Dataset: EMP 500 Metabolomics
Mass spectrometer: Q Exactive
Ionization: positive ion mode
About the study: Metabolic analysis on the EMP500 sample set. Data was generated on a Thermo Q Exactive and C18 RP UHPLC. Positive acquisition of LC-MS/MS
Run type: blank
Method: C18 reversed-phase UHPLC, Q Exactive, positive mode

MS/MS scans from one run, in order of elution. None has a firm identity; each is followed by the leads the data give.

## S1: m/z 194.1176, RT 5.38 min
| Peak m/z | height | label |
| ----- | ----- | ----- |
| 58.066 | 17 | C3H8N+ |
| 89.060 | 4 |  |
| 107.049 | 2 | C7H7O+ (C4H9NO lost) |
| 135.044 | 54 | C8H7O2+ (C3H9N lost) |
| 136.048 | 3 |  |
| 194.118 | 100 | precursor |
Interpretation: [M]+ of C11H16NO2; best candidate, uncertain: (4-carboxyphenyl)methyl-trimethylazanium, C[N+](C)(C)Cc1ccc(C(=O)O)cc1. Estimated probability 0.58.
Ranked candidates for C11H16NO2 [M]+: 58% (4-carboxyphenyl)methyl-trimethylazanium, C[N+](C)(C)Cc1ccc(C(=O)O)cc1 | 6% (3-carboxyphenyl)methyl-trimethylazanium, C[N+](C)(C)Cc1cccc(C(=O)O)c1 | 36% not listed

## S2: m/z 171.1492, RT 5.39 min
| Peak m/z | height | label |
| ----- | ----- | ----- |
| 59.061 | 12 | C2H7N2+ |
| 72.045 | 47 | C3H6NO+ (C6H13N lost) |
| 83.086 | 15 | C6H11+ (C3H8N2O lost) |
| 89.071 | 65 | C3H9N2O+ (C6H10 lost) |
| 100.112 | 25 | C6H14N+ (C3H5NO lost) |
| 112.076 | 4 | C6H10NO+ (C3H9N lost) |
| 130.061 | 100 |  |
| 147.945 | 5 |  |
| 171.149 | 83 | precursor |
Interpretation: Likely formula C9H18N2O ([M+H]+, ion C9H19N2O+). Estimated probability 0.91.
Ranked candidates for C9H18N2O [M+H]+: 11% 3-amino-N-cyclohexylpropanamide, NCCC(=O)NC1CCCCC1 | 5% 3-amino-N-(1-methylcyclopentyl)propanamide, CC1(NC(=O)CCN)CCCC1 | 3% 2-amino-N-cyclohexylpropanamide, CC(N)C(=O)NC1CCCCC1 | 3% 3-Cyclohexyl-1,1-dimethylurea, CN(C)C(=O)NC1CCCCC1 | 78% not listed

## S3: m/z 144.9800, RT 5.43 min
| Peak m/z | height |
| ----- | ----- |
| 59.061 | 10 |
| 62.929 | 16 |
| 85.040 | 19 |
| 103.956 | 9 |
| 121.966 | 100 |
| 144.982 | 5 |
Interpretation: Unknown.

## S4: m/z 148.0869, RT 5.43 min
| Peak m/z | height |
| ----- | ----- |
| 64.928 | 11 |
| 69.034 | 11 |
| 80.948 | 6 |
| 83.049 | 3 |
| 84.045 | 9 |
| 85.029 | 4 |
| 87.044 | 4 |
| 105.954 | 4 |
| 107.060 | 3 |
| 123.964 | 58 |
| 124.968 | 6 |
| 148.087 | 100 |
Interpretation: Ion formula probably C8H10N3+. This scan alone may not settle the call.

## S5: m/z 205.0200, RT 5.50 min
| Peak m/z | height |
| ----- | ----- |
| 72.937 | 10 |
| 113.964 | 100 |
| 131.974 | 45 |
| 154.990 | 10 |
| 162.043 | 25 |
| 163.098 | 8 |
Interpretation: Reads as inorganic or metal-containing ion. Estimated probability 0.80.

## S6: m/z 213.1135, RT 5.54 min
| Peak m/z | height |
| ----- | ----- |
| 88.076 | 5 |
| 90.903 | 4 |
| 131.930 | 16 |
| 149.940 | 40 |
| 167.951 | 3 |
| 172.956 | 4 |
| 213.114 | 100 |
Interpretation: Reads as inorganic or metal-containing ion. Estimated probability 0.80.

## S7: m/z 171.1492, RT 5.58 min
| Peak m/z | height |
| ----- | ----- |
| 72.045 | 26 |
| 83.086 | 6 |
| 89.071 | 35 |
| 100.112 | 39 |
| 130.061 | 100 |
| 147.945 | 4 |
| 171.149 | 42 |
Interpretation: Likely formula C9H18N2O ([M+H]+, ion C9H19N2O+).

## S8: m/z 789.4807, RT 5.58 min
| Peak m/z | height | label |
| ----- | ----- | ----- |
| 325.235 | 11 | C17H34NaO4+ |
| 399.219 | 7 |  |
| 551.244 | 7 |  |
| 563.466 | 100 |  |
| 564.465 | 10 |  |
Interpretation: Likely formula C39H74O12S ([M+Na]+, ion C39H74NaO12S+). This scan alone may not settle the call. Estimated probability 0.71.

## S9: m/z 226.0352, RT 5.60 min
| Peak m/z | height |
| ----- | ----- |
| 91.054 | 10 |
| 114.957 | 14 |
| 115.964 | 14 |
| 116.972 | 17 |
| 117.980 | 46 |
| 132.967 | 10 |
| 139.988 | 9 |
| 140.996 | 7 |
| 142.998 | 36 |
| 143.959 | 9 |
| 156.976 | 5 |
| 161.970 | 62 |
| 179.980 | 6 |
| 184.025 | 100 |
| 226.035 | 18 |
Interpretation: Reads as inorganic or metal-containing ion. This scan alone may not settle the call. Estimated probability 0.78.

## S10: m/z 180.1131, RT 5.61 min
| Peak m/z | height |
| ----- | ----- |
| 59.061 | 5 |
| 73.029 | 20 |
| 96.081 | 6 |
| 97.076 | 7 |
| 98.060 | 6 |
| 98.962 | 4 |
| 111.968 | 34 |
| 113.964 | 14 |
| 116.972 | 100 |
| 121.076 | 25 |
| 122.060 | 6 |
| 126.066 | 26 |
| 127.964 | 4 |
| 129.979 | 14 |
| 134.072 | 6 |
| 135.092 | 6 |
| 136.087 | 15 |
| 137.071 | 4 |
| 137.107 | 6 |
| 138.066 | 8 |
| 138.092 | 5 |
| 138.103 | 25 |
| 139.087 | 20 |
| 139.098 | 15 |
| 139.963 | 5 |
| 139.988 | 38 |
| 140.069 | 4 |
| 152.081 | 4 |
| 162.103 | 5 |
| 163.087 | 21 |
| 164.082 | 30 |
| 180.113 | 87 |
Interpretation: Ion formula probably C9H14N3O+. This scan alone may not settle the call.

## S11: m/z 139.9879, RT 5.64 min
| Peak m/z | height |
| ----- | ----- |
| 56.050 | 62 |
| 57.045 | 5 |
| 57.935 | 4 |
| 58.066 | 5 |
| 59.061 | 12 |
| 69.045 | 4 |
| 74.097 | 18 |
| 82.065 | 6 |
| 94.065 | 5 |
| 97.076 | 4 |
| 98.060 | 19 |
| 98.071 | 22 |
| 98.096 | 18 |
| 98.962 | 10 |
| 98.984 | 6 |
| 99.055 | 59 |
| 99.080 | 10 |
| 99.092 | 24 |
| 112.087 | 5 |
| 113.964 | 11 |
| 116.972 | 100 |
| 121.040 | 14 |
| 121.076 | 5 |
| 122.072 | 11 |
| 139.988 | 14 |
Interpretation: Unassigned.

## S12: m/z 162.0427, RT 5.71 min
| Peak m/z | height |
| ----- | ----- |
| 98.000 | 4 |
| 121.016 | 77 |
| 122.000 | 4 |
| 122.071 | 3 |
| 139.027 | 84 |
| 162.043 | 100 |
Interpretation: Reads as calcium adduct ion (CaC2H10N4O2+). Estimated probability 0.67.

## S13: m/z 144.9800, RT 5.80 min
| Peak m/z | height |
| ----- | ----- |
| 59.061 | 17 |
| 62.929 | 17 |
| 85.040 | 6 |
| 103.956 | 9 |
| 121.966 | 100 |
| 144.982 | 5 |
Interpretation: Unassigned.

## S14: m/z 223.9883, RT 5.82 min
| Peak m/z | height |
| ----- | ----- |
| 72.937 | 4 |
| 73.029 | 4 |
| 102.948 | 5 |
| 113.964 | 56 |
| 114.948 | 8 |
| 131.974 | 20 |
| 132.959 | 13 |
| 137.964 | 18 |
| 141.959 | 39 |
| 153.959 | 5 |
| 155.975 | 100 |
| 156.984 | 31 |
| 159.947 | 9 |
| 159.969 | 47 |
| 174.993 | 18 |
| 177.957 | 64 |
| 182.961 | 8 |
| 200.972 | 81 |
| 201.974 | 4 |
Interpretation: Reads as inorganic or metal-containing ion. Estimated probability 0.80.

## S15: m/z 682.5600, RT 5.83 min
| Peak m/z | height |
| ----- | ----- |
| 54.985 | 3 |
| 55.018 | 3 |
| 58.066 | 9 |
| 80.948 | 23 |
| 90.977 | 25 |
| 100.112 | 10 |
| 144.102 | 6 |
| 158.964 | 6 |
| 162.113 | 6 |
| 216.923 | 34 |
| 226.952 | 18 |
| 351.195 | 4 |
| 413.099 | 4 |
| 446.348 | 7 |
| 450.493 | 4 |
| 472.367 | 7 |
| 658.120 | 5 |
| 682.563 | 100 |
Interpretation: Reads as inorganic or metal-containing ion. Estimated probability 0.80.

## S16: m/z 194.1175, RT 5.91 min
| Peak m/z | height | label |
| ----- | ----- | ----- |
| 58.066 | 16 | C3H8N+ |
| 89.060 | 3 |  |
| 107.049 | 3 | C7H7O+ (C4H9NO lost) |
| 135.044 | 55 | C8H7O2+ (C3H9N lost) |
| 194.118 | 100 | precursor |
Interpretation: [M]+ of C11H16NO2; best candidate, uncertain: (4-carboxyphenyl)methyl-trimethylazanium, C[N+](C)(C)Cc1ccc(C(=O)O)cc1. Estimated probability 0.58.
Ranked candidates for C11H16NO2 [M]+: 58% (4-carboxyphenyl)methyl-trimethylazanium, C[N+](C)(C)Cc1ccc(C(=O)O)cc1 | 6% (3-carboxyphenyl)methyl-trimethylazanium, C[N+](C)(C)Cc1cccc(C(=O)O)c1 | 36% not listed
